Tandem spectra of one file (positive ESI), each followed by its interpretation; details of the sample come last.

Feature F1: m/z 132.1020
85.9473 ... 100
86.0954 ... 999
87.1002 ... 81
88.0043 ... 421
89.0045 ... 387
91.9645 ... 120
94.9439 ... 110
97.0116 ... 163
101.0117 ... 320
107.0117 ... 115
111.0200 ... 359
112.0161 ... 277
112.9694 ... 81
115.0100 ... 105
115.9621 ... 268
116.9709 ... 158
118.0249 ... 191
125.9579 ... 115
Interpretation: Neutral losses: CH2O2 to 86.0954. RT 643 s.

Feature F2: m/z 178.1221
91.0593 ... 83
119.0486 ... 457 (C8H7O+ loss of C3H9N)
120.0499 ... 69
120.9994 ... 46
126.9633 ... 32
135.9203 ... 28
137.9137 ... 42
149.1057 ... 51
153.9384 ... 55
155.9749 ... 48
178.1224 ... 999 (C11H16NO+ (precursor))
Interpretation: Best ion formula, uncertain: C11H16NO+. RT 640 s.

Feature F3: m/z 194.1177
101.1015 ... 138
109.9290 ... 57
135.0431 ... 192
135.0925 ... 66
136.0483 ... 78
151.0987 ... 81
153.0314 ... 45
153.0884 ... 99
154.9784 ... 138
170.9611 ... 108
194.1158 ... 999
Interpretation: Best ion formula, uncertain: C11H16NO2+. RT 643 s.

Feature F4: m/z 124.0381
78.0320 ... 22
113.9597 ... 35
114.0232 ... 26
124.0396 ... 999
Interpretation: Best ion formula, uncertain: C6H6NO2+. This scan alone may not settle the call. RT 637 s.

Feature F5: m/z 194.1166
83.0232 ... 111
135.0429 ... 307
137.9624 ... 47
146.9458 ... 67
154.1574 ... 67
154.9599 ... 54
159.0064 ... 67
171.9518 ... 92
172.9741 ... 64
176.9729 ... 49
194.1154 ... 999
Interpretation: Best ion formula, uncertain: C11H16NO2+. This scan alone may not settle the call. RT 641 s.

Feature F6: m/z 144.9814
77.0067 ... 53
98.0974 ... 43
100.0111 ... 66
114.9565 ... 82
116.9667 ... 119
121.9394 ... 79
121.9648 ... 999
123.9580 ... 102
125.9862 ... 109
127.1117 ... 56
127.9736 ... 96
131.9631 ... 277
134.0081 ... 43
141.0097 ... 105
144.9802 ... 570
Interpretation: Best ion formula, uncertain: C2H7ClO3P+. This scan alone may not settle the call. Much of the strong signal is not assigned to this ion. RT 639 s.

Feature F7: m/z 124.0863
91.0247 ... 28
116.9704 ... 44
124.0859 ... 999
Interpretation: Ion formula C6H10N3+; adduct and structure open. This scan alone may not settle the call. RT 638 s.

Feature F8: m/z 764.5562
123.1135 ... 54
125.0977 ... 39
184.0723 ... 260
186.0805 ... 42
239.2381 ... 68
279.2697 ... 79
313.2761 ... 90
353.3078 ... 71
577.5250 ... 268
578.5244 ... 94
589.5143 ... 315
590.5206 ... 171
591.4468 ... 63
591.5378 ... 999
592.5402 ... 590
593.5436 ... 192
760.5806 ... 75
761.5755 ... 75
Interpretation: Best ion formula, uncertain: C41H80O10P+. RT 645 s.

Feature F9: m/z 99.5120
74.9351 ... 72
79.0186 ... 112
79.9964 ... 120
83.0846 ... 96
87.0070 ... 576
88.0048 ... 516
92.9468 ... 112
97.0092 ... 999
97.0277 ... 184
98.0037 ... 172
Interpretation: Unassigned. RT 641 s.

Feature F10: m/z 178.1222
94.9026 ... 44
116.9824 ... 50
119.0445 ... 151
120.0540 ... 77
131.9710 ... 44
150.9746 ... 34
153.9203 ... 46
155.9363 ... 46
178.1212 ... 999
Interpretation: Ion formula C11H16NO+; adduct and structure open. This scan alone may not settle the call. RT 639 s.

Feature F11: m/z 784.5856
86.0966 ... 36
124.9984 ... 54 (C2H6O4P+)
146.9819 ... 65
184.0727 ... 999 (C5H15NO4P+)
185.0784 ... 54
195.0017 ... 277
591.5317 ... 155 (C38H71O4+ loss of C6H12NO4P)
592.5368 ... 120 (C34H75NO4P+ loss of C10H8O4)
593.5428 ... 44
597.4885 ... 31
598.4855 ... 32
721.4861 ... 28
722.4791 ... 36
780.4825 ... 38
780.5645 ... 40
781.5574 ... 73
782.5596 ... 63
784.5833 ... 206 (C44H83NO8P+ (precursor))
Interpretation: Likely the lipid PC 36:3 (C44H82NO8P, [M+H]+). RT 639 s.

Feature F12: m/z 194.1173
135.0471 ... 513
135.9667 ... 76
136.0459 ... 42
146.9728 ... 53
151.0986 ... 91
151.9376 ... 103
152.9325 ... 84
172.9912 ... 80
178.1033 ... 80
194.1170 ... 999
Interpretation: Best ion formula, uncertain: C11H16NO2+. RT 640 s.

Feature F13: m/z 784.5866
86.0956 ... 45 (C5H12N+)
124.9978 ... 30
146.9820 ... 68
166.0617 ... 35
176.9923 ... 48
184.0732 ... 999 (C5H15NO4P+)
185.0757 ... 87
195.0032 ... 355
279.2762 ... 30
313.2784 ... 34
591.5353 ... 144 (C38H71O4+ loss of C6H12NO4P)
592.5377 ... 205 (C34H75NO4P+ loss of C10H8O4)
593.5389 ... 62
598.4794 ... 39
780.5610 ... 107
781.5552 ... 118
782.5720 ... 177
784.5880 ... 345 (C44H83NO8P+ (precursor))
Interpretation: Likely the lipid PC 36:3 (C44H82NO8P, [M+H]+). RT 642 s.

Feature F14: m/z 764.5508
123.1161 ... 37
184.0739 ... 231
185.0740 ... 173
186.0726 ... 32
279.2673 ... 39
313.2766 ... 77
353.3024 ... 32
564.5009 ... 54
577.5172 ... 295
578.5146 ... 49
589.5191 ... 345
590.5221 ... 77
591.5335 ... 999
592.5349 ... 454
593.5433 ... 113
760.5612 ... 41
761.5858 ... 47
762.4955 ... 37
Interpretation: Best ion formula, uncertain: C41H80O10P+. RT 646 s.

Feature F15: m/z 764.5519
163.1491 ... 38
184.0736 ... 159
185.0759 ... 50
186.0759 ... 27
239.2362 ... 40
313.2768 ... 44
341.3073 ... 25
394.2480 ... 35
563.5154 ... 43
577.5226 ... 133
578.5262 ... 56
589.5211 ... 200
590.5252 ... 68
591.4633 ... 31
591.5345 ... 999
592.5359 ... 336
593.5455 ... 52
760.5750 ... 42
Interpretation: Best ion formula, uncertain: C41H80O10P+. RT 642 s.

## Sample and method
Instrument: maXis
Run details: run type: blank
Project: CalTech murine model autism study
Tags: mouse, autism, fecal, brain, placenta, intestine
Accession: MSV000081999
